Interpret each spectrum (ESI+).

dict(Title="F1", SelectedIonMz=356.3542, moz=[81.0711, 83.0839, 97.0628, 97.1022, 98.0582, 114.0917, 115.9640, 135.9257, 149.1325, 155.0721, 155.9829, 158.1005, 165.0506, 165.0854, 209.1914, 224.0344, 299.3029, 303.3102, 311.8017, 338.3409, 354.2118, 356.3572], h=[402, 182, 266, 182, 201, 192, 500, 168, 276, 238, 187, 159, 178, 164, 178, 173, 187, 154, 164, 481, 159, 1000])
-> By mass alone: 149.1325 C11H17+, 97.1022 C7H13+, 81.0711 C6H9+. No confident formula. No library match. Retention 8.1 min.

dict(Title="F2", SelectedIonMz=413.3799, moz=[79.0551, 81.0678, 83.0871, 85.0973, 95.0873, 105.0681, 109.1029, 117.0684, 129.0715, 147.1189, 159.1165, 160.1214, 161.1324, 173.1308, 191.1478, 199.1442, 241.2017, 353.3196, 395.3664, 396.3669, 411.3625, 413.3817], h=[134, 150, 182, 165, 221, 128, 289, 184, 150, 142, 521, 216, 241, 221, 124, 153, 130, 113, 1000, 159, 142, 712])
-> Composition C29H49O+; not identified further. Retention 8.1 min.

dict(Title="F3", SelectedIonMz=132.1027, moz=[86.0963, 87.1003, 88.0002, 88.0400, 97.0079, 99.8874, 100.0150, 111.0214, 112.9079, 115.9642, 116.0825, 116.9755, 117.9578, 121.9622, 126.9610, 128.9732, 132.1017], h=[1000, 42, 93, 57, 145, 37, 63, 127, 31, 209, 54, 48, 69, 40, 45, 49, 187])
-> [M+H]+ of C6H13NO2; a weak lead is Leucine, CC(C)CC(N)C(=O)O or something close to it. Estimated probability 0.51. Retention 8.1 min.
Possible structures for C6H13NO2 [M+H]+ (probability): Leucine, CC(C)CC(N)C(=O)O 0.51; Isoleucine, CCC(C)C(N)C(=O)O 0.07; not listed 0.42
Annotated peaks: m/z 132.1017 precursor; m/z 88.0400 C3H6NO2+ loss of C3H8; m/z 86.0963 C5H12N+ loss of CH2O2

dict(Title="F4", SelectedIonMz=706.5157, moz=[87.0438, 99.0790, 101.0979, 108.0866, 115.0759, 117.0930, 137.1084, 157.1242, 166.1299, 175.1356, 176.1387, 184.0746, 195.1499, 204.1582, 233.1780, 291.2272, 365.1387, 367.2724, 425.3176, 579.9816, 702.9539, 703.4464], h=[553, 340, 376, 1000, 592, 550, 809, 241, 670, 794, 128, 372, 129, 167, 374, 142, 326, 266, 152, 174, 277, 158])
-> By mass alone: 137.1084 C8H13N2+, 87.0438 C4H7O2+. No confident formula. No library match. Retention 8.1 min.

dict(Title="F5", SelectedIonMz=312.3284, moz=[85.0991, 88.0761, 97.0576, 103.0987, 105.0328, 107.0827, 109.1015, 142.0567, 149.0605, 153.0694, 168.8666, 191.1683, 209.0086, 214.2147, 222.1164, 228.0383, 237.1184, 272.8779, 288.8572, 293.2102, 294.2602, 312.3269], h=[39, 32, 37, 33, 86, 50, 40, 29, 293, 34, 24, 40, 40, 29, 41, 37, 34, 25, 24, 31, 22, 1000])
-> Best ion formula, uncertain: C20H42NO+. The call may need more than this one scan. Retention 8.1 min.

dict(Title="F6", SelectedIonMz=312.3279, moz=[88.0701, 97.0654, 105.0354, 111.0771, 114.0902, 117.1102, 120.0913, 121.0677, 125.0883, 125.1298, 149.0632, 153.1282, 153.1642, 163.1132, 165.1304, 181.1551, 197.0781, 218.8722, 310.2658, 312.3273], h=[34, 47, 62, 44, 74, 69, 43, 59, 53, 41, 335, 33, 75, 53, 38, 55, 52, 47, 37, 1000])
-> Best ion formula, uncertain: C20H42NO+. The call may need more than this one scan. Retention 8.1 min.

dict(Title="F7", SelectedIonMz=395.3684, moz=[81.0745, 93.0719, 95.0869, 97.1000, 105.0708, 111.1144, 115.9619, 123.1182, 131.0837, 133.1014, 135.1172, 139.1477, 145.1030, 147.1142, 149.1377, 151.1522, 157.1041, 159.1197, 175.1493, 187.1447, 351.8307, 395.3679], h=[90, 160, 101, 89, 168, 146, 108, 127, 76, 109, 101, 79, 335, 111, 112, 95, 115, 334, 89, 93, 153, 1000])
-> Best ion formula, uncertain: C29H47+. Retention 8.1 min.

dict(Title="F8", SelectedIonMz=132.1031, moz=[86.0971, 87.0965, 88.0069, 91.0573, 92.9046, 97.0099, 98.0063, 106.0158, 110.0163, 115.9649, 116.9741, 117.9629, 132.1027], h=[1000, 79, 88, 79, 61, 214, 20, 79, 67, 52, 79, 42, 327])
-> [M+H]+ of C6H13NO2; a weak lead is Leucine, CC(C)CC(N)C(=O)O or something close to it. Estimated probability 0.51. Retention 8.1 min.
Possible structures for C6H13NO2 [M+H]+ (probability): Leucine, CC(C)CC(N)C(=O)O 0.51; Isoleucine, CCC(C)C(N)C(=O)O 0.07; not listed 0.42
Annotated peaks: m/z 132.1027 precursor; m/z 86.0971 C5H12N+ loss of CH2O2

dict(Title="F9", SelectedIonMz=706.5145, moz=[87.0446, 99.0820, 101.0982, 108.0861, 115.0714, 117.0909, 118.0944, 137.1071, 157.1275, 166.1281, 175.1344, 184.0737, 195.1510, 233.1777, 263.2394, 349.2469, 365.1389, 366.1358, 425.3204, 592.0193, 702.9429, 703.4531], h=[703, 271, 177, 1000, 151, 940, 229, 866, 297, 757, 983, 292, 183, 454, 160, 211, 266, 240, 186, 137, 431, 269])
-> By mass alone: 87.0446 C4H7O2+. No confident formula. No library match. Retention 8.0 min.

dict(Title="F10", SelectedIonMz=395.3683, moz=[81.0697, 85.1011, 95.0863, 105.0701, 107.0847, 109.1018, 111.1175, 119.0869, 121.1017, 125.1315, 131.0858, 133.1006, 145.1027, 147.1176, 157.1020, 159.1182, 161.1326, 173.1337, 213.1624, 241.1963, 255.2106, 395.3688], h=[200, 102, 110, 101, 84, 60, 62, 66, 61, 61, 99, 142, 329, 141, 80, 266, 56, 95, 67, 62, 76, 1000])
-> Best ion formula, uncertain: C29H47+. Estimated probability 0.88. Retention 8.1 min.
Possible structures (probability): Ikshusterol, CCC(CCC(C)C1CCC2C3C(O)C=C4CC(O)CCC4(C)C3CCC12C)C(C)C as [M+H-2H2O]+ 0.19; Stigmast-4-ene-3,6-diol, CCC(CCC(C)C1CCC2C3CC(O)C4=CC(O)CCC4(C)C3CCC12C)C(C)C as [M+H-2H2O]+ 0.04; CCC(CCC(C)C1CCC2C3C=CC4=CC=CCC4(C)C3CCC12C)C(C)C as [M+H]+ 0.04; not listed 0.73
Annotated peaks: m/z 395.3688 precursor; m/z 255.2106 C19H27+; m/z 241.1963 C18H25+; m/z 173.1337 C13H17+; m/z 161.1326 C12H17+; m/z 159.1182 C12H15+; m/z 157.1020 C12H13+; m/z 147.1176 C11H15+; m/z 145.1027 C11H13+; m/z 131.0858 C10H11+; m/z 121.1017 C9H13+; m/z 119.0869 C9H11+; m/z 111.1175 C8H15+; m/z 109.1018 C8H13+; m/z 105.0701 C8H9+; m/z 95.0863 C7H11+; m/z 85.1011 C6H13+; m/z 81.0697 C6H9+

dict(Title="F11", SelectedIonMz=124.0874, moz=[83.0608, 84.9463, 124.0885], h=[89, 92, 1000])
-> Composition C6H10N3+; not identified further. This scan alone may not settle the call. Retention 8.1 min.

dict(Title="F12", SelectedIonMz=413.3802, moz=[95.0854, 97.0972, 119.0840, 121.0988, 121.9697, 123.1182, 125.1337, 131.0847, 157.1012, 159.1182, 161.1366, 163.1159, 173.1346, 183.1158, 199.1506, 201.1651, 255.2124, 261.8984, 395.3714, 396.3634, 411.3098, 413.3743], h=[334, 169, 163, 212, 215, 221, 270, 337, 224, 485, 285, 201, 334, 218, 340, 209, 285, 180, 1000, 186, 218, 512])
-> By mass alone: 159.1182 C12H15+, 157.1012 C12H13+, 125.1337 C9H17+, 123.1182 C9H15+, 95.0854 C7H11+. No confident formula. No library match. Retention 8.1 min.

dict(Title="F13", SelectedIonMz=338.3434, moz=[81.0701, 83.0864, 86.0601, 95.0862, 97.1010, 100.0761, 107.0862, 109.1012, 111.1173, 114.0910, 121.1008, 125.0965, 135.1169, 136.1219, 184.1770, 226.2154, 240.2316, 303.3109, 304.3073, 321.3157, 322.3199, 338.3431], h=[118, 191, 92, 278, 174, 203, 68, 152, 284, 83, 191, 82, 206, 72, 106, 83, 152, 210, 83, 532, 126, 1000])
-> Probably FA 22:1 amide, C22H43NO, as [M+H]+. Estimated probability 0.77. Retention 8.1 min.
Annotated peaks: m/z 338.3431 precursor; m/z 321.3157 C22H41O+ loss of NH3; m/z 135.1169 C10H15+; m/z 125.0965 C8H13O+; m/z 121.1008 C9H13+; m/z 114.0910 C6H12NO+; m/z 111.1173 C8H15+; m/z 109.1012 C8H13+; m/z 107.0862 C8H11+; m/z 100.0761 C5H10NO+; m/z 97.1010 C7H13+; m/z 95.0862 C7H11+; m/z 86.0601 C4H8NO+; m/z 83.0864 C6H11+; m/z 81.0701 C6H9+

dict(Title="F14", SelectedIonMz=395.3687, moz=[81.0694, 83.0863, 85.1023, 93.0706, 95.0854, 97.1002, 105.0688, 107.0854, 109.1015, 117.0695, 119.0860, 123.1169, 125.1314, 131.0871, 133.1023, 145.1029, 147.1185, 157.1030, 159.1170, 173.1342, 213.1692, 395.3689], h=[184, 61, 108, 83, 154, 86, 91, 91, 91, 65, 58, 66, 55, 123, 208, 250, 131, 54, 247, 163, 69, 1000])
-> Best ion formula, uncertain: C29H47+. Estimated probability 0.88. Retention 8.1 min.
Possible structures (probability): Ikshusterol, CCC(CCC(C)C1CCC2C3C(O)C=C4CC(O)CCC4(C)C3CCC12C)C(C)C as [M+H-2H2O]+ 0.19; Stigmast-4-ene-3,6-diol, CCC(CCC(C)C1CCC2C3CC(O)C4=CC(O)CCC4(C)C3CCC12C)C(C)C as [M+H-2H2O]+ 0.04; CCC(CCC(C)C1CCC2C3C=CC4=CC=CCC4(C)C3CCC12C)C(C)C as [M+H]+ 0.04; not listed 0.73
Annotated peaks: m/z 395.3689 precursor; m/z 173.1342 C13H17+; m/z 159.1170 C12H15+; m/z 133.1023 C10H13+; m/z 131.0871 C10H11+; m/z 123.1169 C9H15+; m/z 119.0860 C9H11+; m/z 117.0695 C9H9+; m/z 109.1015 C8H13+; m/z 107.0854 C8H11+; m/z 95.0854 C7H11+; m/z 93.0706 C7H9+; m/z 85.1023 C6H13+; m/z 83.0863 C6H11+; m/z 81.0694 C6H9+

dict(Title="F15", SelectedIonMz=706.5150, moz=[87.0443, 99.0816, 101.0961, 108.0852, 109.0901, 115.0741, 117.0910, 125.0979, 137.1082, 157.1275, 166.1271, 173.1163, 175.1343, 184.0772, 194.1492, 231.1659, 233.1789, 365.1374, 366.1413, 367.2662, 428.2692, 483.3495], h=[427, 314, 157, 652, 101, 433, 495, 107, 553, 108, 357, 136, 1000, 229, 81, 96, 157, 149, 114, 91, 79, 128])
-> By mass alone: 137.1082 C8H13N2+, 99.0816 C6H11O+, 87.0443 C4H7O2+. No confident formula. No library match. Retention 8.1 min.

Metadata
Source: Homo sapiens
Instrument: maXis
Run details: clinical group: rotavirus vaccine non-responder; material: stool; extract: 90% ethanol; treatment: antibiotic use: <1 week; cesarean delivery: No
Study: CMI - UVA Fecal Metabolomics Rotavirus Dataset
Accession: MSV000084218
